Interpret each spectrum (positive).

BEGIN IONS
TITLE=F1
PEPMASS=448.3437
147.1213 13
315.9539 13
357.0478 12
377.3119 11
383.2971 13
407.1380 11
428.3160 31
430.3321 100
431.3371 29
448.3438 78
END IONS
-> Precursor loses H2O to 430.3321. The ion is C27H46NO4+. Elutes at 3.5 min.

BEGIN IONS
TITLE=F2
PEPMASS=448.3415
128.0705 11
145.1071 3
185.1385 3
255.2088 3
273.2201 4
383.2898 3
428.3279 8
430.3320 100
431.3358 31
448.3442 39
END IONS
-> Precursor loses H2O to 430.3320. The ion is C27H46NO4+. Class: Steroids and steroid derivatives. A better scan would help confirm this. Elutes at 3.5 min.

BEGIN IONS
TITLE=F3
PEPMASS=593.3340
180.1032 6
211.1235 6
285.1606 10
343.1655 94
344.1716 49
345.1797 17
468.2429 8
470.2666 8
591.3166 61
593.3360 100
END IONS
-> Likely formula C33H44N4O6 ([M+H]+, ion C33H45N4O6+). Class: Tetrapyrroles and derivatives. Elutes at 3.6 min.
Chance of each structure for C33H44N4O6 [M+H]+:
CCC1=C(C)C(=O)NC1CC1=NC(=Cc2[nH]c(CC3NC(=O)C(CC)C3C)c(C)c2CCC(=O)O)C(CCC(=O)O)=C1C (in silico) 12%
CCC=C(C)C(Cc1[nH]c(C=C2N=C(CC3NC(=O)C(C)=C3CC)C(C)=C2CCC(=O)O)c(CCC(=O)O)c1C)NC=O 4%
something else 84%

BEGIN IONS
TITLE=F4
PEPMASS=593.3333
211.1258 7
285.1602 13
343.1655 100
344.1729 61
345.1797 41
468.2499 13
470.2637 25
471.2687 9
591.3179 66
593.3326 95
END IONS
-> Likely formula C33H44N4O6 ([M+H]+, ion C33H45N4O6+). Class: Tetrapyrroles and derivatives. Elutes at 3.6 min.
Chance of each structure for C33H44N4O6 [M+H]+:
CCC1=C(C)C(=O)NC1CC1=NC(=Cc2[nH]c(CC3NC(=O)C(CC)C3C)c(C)c2CCC(=O)O)C(CCC(=O)O)=C1C (in silico) 12%
CCC=C(C)C(Cc1[nH]c(C=C2N=C(CC3NC(=O)C(C)=C3CC)C(C)=C2CCC(=O)O)c(CCC(=O)O)c1C)NC=O 4%
something else 84%

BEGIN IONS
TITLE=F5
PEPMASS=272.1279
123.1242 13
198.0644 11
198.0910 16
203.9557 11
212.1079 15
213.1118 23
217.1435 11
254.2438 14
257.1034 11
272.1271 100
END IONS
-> Precursor loses C2H4O2 to 212.1079. Tentative composition C16H18NO3+. Elutes at 3.8 min.

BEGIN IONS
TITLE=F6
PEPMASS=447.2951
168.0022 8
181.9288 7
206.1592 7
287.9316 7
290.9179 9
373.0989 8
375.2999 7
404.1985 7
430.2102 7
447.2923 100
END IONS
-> Tentative composition C21H44NaO8+. This ion alone may not settle the call. Elutes at 3.9 min.

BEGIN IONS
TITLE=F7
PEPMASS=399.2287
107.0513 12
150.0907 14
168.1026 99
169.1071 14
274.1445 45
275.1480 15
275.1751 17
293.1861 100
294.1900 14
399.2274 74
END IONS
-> Likely formula C23H30N2O4 ([M+H]+, ion C23H31N2O4+). Elutes at 3.9 min.

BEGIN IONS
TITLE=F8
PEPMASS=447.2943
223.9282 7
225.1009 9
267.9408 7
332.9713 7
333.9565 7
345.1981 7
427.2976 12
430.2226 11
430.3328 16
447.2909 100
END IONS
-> Tentative composition C21H44NaO8+. This ion alone may not settle the call. Elutes at 3.9 min.

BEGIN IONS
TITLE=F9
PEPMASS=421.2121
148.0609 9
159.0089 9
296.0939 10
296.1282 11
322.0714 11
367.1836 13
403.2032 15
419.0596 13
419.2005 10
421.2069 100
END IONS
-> Precursor loses H2O to 403.2032. Tentative composition C23H30N2NaO4+. This ion alone may not settle the call. Elutes at 3.9 min.

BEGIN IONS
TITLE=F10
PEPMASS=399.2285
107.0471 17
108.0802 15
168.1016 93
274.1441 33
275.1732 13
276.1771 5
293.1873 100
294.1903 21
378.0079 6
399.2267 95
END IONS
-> Tentative composition C23H31N2O4+. A better scan would help confirm this. Elutes at 3.9 min.

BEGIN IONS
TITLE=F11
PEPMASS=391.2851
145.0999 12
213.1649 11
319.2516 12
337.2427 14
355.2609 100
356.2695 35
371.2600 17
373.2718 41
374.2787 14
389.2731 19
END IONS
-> Likely formula C24H38O4 ([M+H]+, ion C24H39O4+). Elutes at 3.9 min.

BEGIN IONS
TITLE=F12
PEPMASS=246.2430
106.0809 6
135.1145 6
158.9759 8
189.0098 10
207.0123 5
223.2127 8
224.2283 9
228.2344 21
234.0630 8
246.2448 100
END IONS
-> Tentative composition C14H32NO2+. Elutes at 3.9 min.

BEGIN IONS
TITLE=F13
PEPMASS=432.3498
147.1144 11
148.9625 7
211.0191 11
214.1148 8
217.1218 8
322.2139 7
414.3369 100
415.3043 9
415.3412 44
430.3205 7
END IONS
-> Precursor loses H2O to 414.3369. Tentative composition C27H46NO3+. Elutes at 3.9 min.

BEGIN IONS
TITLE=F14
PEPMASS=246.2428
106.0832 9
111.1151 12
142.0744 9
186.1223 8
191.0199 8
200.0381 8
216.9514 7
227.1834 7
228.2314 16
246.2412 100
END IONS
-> Precursor loses H2O to 228.2314. Likely formula C14H31NO2 ([M+H]+, ion C14H32NO2+). Elutes at 4.0 min.

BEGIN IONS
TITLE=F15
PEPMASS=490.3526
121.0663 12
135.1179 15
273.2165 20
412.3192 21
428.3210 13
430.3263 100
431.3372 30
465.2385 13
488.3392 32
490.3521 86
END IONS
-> Tentative composition C29H48NO5+. Elutes at 4.0 min.

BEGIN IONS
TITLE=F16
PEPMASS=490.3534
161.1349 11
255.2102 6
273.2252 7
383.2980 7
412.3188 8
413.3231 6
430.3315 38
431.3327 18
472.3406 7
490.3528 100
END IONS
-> Precursor loses H2O to 472.3406, C2H4O2 to 430.3315. Likely formula C29H47NO5 ([M+H]+, ion C29H48NO5+). Class: Steroids and steroid derivatives. A better scan would help confirm this. Elutes at 4.0 min.

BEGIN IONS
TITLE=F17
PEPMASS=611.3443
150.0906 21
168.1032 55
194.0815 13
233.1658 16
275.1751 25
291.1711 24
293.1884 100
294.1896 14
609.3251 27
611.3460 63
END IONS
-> Likely formula C33H46N4O7 ([M+H]+, ion C33H47N4O7+). Class: Tetrapyrroles and derivatives. A better scan would help confirm this. Elutes at 4.1 min.

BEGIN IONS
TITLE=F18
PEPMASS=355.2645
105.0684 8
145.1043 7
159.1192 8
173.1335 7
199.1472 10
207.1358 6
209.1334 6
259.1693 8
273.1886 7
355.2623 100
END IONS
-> The ion is C24H35O2+. Possibly formed in the source. Elutes at 4.2 min.

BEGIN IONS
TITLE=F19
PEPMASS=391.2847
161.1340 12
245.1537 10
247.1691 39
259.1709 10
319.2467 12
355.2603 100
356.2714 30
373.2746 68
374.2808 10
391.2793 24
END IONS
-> Precursor loses H2O to 373.2746. The ion is C24H39O4+. Class: Steroids and steroid derivatives. Elutes at 4.2 min.

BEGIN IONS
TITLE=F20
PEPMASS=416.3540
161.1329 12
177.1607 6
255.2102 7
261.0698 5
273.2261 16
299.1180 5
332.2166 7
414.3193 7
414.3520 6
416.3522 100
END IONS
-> Tentative composition C27H46NO2+. Elutes at 4.4 min.

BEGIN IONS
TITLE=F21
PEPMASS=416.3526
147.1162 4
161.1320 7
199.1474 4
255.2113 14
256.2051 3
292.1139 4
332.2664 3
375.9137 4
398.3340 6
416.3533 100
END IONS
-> [M+H]+ of C27H45NO2; best candidate, uncertain: Tomatidine, CC1CCC2(NC1)OC1CC3C4CCC5CC(O)CCC5(C)C4CCC3(C)C1C2C. Elutes at 4.4 min.

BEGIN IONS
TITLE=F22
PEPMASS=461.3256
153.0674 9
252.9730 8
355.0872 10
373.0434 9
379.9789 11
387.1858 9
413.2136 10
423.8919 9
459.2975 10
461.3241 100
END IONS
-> Tentative composition C28H45O5+. A better scan would help confirm this. Elutes at 4.5 min.

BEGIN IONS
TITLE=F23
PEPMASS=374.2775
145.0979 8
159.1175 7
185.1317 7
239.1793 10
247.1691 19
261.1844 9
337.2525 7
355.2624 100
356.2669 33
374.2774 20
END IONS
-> By mass alone: 159.1175 C12H15+. Formula candidates: C20H37N3NaO2+ 0.08. Elutes at 4.5 min.

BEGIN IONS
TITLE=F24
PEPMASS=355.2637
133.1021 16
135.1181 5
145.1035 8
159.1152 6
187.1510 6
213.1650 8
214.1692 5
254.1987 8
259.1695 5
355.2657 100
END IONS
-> The ion is C24H35O2+. Elutes at 4.5 min.

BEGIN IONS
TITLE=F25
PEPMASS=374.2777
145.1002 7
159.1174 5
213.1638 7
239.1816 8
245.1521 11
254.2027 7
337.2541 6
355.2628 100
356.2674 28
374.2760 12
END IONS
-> By mass alone: 159.1174 C12H15+. Formula candidates: C22H36N3O2+ 0.66. If right, neutral C22H35N3O2, [M+H]+. Elutes at 4.5 min.

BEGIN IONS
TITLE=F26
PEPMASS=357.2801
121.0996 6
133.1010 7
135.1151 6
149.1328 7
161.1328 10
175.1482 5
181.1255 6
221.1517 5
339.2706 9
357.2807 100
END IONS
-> Precursor loses H2O to 339.2706. The ion is C24H37O2+. Elutes at 4.7 min.

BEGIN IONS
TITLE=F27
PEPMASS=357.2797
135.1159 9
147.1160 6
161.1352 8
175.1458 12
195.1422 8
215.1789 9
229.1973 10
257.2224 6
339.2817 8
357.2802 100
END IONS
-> The ion is C24H37O2+. Elutes at 4.7 min.

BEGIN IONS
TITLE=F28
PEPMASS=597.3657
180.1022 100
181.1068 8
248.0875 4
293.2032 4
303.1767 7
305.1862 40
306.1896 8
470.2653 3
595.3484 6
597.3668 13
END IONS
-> [M+H]+ of C33H48N4O6; best candidate, uncertain: Stercobilinogen, CCC1C(=O)NC(Cc2[nH]c(Cc3[nH]c(CC4NC(=O)C(C)C4CC)c(C)c3CCC(=O)O)c(CCC(=O)O)c2C)C1C. Class: Tetrapyrroles and derivatives. Elutes at 4.7 min.
Chance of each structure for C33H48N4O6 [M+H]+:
Stercobilinogen, CCC1C(=O)NC(Cc2[nH]c(Cc3[nH]c(CC4NC(=O)C(C)C4CC)c(C)c3CCC(=O)O)c(CCC(=O)O)c2C)C1C 70%
something else 30%

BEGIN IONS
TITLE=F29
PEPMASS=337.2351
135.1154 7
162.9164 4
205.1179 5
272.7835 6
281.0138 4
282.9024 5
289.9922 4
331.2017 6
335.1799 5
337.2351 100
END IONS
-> Tentative composition C20H33O4+. A better scan would help confirm this. Elutes at 4.8 min.

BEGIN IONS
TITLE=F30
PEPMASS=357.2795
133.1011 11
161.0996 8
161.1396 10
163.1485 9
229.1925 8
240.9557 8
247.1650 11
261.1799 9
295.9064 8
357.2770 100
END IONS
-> Tentative composition C24H37O2+. Elutes at 4.9 min.

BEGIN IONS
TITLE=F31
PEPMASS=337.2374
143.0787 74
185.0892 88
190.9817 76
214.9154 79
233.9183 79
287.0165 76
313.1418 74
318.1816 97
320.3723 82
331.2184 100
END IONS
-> Tentative composition C20H33O4+. A better scan would help confirm this. Elutes at 5.1 min.

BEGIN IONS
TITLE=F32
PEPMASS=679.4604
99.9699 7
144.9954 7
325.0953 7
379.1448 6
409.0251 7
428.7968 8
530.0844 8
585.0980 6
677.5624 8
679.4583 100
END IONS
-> Tentative composition C33H68NaO12+. This ion alone may not settle the call. Elutes at 5.1 min.

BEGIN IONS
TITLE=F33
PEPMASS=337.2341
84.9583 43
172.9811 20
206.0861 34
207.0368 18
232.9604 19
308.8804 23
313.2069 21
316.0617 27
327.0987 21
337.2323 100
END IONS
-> The ion is C18H34NaO4+. This ion alone may not settle the call. Elutes at 5.1 min.

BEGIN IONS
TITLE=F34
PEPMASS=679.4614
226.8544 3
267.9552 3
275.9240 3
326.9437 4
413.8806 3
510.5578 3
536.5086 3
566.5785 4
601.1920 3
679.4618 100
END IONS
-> Tentative composition C33H68NaO12+. This ion alone may not settle the call. Elutes at 5.1 min.

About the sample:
Source: Homo sapiens
Acquired on: impact
Extract: ethanol-water (9:1)
Material: feces
Method: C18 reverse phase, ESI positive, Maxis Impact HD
Time: day 24
Clinical group: healthy
Project: Malawi Legume Study
